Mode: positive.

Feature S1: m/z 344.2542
DOMINANT (> 50 %): 86.0965 [C5H12N+] 185.1647 [C10H21N2O+]. INTERMEDIATE (15–50 %): 140.0679 213.1596 [C11H21N2O2+]. MINOR (≤ 15 %): 199.1804 [C11H23N2O+] 227.1750 [C12H23N2O2+] 245.1862 [C12H25N2O3+ (C5H9NO lost)] 309.0482.
Assignment: Tentatively Val-Leu-Ile, CCC(C)C(NC(=O)C(CC(C)C)NC(=O)C(N)C(C)C)C(=O)O or a related isomer (C17H33N3O4, [M+H]+). Class: Polypeptides. It comes off at 154 s.

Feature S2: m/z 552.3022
DOMINANT (> 50 %): 323.1854. INTERMEDIATE (15–50 %): 137.0596 [C8H9O2+] 249.1486 [C15H21O3+] 267.1591 [C15H23O4+] 355.2111 [C19H31O6+]. MINOR (≤ 15 %): 81.0700 158.0487 175.0569 185.1325 [C14H17+] 203.1434 [C14H19O+] 213.1280 [C15H17O+] 221.1534 [C14H21O2+] 231.1379 361.3308 369.9917 381.9946 396.0096 408.0432 475.9527.
Assignment: Ion C25H46NO12+, likely [M+NH4]+ of C25H42O12; structure open. It comes off at 212 s.

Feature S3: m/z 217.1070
DOMINANT (> 50 %): 111.0440 [C6H7O2+] 155.0702 [C8H11O3+ (C2H6O2 lost)] 173.0807 [C8H13O4+ (C2H4O lost)] 217.1066 [precursor]. INTERMEDIATE (15–50 %): 83.0492 [C5H7O+] 101.0595 [C5H9O2+] 129.0546 [C6H9O3+ (C4H8O2 lost)]. MINOR (≤ 15 %): 80.9480 85.0649 [C5H9O+] 87.0443 89.0235 89.0597 [C4H9O2+] 90.9397 127.0757 185.0759 199.0963 [C10H15O4+ (H2O lost)].
Assignment: Tentatively Lactone G (AA-DEG), O=C1CCCCC(=O)OCCOCCO1 (C10H16O5, [M+H]+). It comes off at 155 s.
Chance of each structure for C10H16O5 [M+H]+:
- Lactone G (AA-DEG), O=C1CCCCC(=O)OCCOCCO1 0.62
- other 0.38

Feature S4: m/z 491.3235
DOMINANT (> 50 %): 86.0965 [C5H12N+] 185.1648 [C10H21N2O+] 213.1598 [C11H21N2O2+]. INTERMEDIATE (15–50 %): 279.1705 [C15H23N2O3+]. MINOR (≤ 15 %): 120.0808 [C8H10N+] 140.0557 166.0864 [C9H12NO2+] 199.1806 [C11H23N2O+] 200.1184 202.8579 210.8801 227.1756 281.2220 326.2442 [C17H32N3O3+] 339.8698 398.9568.
Assignment: Tentatively CC(C)CC(N)C(=O)NC(CC(C)C)C(=O)NC(C(=O)NC(Cc1ccccc1)C(=O)O)C(C)C or a related isomer (C26H42N4O5, [M+H]+). Class: Polypeptides. It comes off at 191 s.

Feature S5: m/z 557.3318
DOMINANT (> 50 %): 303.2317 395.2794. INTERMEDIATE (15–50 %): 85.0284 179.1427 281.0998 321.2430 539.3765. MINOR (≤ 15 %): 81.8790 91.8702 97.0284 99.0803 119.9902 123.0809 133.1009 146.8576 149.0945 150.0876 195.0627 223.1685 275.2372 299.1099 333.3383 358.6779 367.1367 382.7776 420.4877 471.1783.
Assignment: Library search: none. No formula scored well. Neutral losses: C6H10O5 to 395.2794. Low-mass fragments fit 133.1009 C10H13+, 123.0809 C8H11O+, 99.0803 C6H11O+, 97.0284 C5H5O2+, 85.0284 C4H5O2+. It comes off at 231 s.

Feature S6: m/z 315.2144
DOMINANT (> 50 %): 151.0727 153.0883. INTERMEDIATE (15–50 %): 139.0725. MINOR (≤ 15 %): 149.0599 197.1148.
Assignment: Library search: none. Tentative formulas, best first: C15H32NaO5+ 0.21. It comes off at 181 s.

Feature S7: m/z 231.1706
DOMINANT (> 50 %): 86.0965 [C5H12N+]. INTERMEDIATE (15–50 %): 132.1017 [C6H14NO2+ (C5H9NO lost)] 231.1701 [precursor]. MINOR (≤ 15 %): 118.0865 185.1646 [C10H21N2O+ (CH2O2 lost)].
Assignment: Tentatively H-Ile-Val-OH, CCC(C)C(N)C(=O)NC(C(=O)O)C(C)C or a related isomer (C11H22N2O3, [M+H]+). Class: Carboxylic acids and derivatives. It comes off at 57 s.
Chance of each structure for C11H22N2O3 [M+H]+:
- H-Ile-Val-OH, CCC(C)C(N)C(=O)NC(C(=O)O)C(C)C 0.50
- Leucylvaline, CC(C)CC(N)C(=O)NC(C(=O)O)C(C)C 0.06
- other 0.44

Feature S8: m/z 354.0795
DOMINANT (> 50 %): 274.0861 [C18H12NO2+ (CH4O2S lost)]. INTERMEDIATE (15–50 %): 313.0659 322.0539 [C18H12NO3S+ (CH4O lost)]. MINOR (≤ 15 %): 130.9030 149.0235 [C8H5O3+] 200.0161 [C11H6NOS+] 232.0424 246.0919 [C17H12NO+] 261.0781 273.0775 [C18H11NO2+•] 278.0633 [C17H12NOS+ (C2H4O3 lost)] 294.0588 312.0601.
Assignment: Best ion formula, uncertain: C19H16NO4S+. It comes off at 228 s.

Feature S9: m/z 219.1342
DOMINANT (> 50 %): 86.0965 [C5H12N+] 132.1019 [C6H14NO2+ (C3H5NO2 lost)] 172.9426 173.1284 [C8H17N2O2+ (CH2O2 lost)]. INTERMEDIATE (15–50 %): 154.9318 190.9532 219.1338 [precursor]. MINOR (≤ 15 %): 83.0497 84.9600 87.0553 [C3H7N2O+] 90.9478 118.9425 119.0186 128.1074 [C7H14NO+ (C2H5NO3 lost)] 136.8480 136.9217 136.9534 138.9838 154.9787 156.9944 172.9896 181.1473 195.9590 200.9836 201.1231 [C9H17N2O3+ (H2O lost)] 212.1433 213.9693.
Assignment: Composition C9H19N2O4+; not identified further. Class: Carboxylic acids and derivatives. This scan alone may not settle the call. It comes off at 38 s.

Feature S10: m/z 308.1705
DOMINANT (> 50 %): 87.0441 [C4H7O2+] 101.0597 [C5H9O2+] 119.0703 [C5H11O3+]. INTERMEDIATE (15–50 %): 155.0702 [C8H11O3+] 173.0808 [C8H13O4+] 205.1070 [C9H17O5+]. MINOR (≤ 15 %): 105.0546 [C4H9O3+] 187.0964 [C9H15O4+] 191.0912 [C8H15O5+] 259.1175 291.1438.
Assignment: Tentatively COC(=O)CC(C)OC(=O)CC(C)OC(=O)CC(C)O (C13H22O7, [M+NH4]+). Class: Carboxylic acids and derivatives. It comes off at 192 s.
Chance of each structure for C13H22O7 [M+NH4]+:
- COC(=O)CC(C)OC(=O)CC(C)OC(=O)CC(C)O 0.51
- other 0.49

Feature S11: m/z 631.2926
DOMINANT (> 50 %): 327.1414 [C14H24NaO7+]. MINOR (≤ 15 %): 96.0779 155.1952 209.0779 [C9H14NaO4+] 223.0940 [C10H16NaO4+] 227.0883 [C9H16NaO5+] 460.1554 574.8484.
Assignment: Best ion formula, uncertain: C28H48NaO14+. It comes off at 212 s.

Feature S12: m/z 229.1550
DOMINANT (> 50 %): 86.0965 [C5H12N+] 116.0706 [C5H10NO2+]. INTERMEDIATE (15–50 %): 229.1548 [precursor]. MINOR (≤ 15 %): 84.0443 [C4H6NO+] 106.0039 118.0863 183.1122 [C9H15N2O2+ (C2H6O lost)] 188.0464.
Assignment: Tentatively H-Ile-Pro-OH, CCC(C)C(N)C(=O)N1CCCC1C(=O)O or a related isomer (C11H20N2O3, [M+H]+). Class: Carboxylic acids and derivatives. It comes off at 37 s.
Chance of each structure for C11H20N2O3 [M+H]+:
- H-Ile-Pro-OH, CCC(C)C(N)C(=O)N1CCCC1C(=O)O 0.18
- Leucylproline, CC(C)CC(N)C(=O)N1CCCC1C(=O)O 0.14
- other 0.68

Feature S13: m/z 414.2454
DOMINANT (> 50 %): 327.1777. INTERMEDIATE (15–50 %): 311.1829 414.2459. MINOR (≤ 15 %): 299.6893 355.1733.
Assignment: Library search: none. Tentative formulas, best first: C25H36NO2S+ 0.22. It comes off at 161 s.

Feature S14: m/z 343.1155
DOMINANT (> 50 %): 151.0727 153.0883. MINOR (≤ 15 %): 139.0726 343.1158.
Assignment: Composition C14H24KO7+; not identified further. This ion alone may not settle the call. Much of the strong signal is not assigned to this ion. It comes off at 211 s.

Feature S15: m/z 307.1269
DOMINANT (> 50 %): 289.1160 [C13H18N2NaO4+ (H2O lost)]. INTERMEDIATE (15–50 %): 307.1250 [precursor]. MINOR (≤ 15 %): 202.9184 203.0218 203.0583 207.0537 210.1124 [C11H16NO3+ (C2H4NNaO2 lost)] 221.0687 223.9191 230.1021 [C10H16NO5+ (C3H4NNa lost)] 239.9696 248.1133.
Assignment: Ion C13H20N2NaO5+, likely [M+Na]+ of C13H20N2O5; structure open. It comes off at 31 s.
Chance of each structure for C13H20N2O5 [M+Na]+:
- Palythene, CC=CNC1=C(OC)C(=NCC(=O)O)CC(O)(CO)C1 0.19
- COC1=C(NCC(=O)O)CCCCCC1=NCC(=O)O 0.05
- other 0.76

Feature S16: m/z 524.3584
DOMINANT (> 50 %): 236.1492 [C10H22NO5+] 524.3577 [precursor]. INTERMEDIATE (15–50 %): 506.3481 [C29H48NO6+ (H2O lost)]. MINOR (≤ 15 %): 144.1018 [C7H14NO2+] 165.1275 [C11H17O+] 222.1236 236.1255 236.1720 286.1202 289.2164 [C19H29O2+].
Assignment: Best ion formula, uncertain: C29H50NO7+. It comes off at 231 s.

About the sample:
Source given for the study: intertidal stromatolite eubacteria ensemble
Acquired on: Q Exactive
Preparation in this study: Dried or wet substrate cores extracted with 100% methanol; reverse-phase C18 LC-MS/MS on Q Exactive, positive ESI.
This injection: method: C18 reverse phase, positive ESI, Q Exactive; material: stromatolite substrate core; extract: methanol (100%); core depth: top
Data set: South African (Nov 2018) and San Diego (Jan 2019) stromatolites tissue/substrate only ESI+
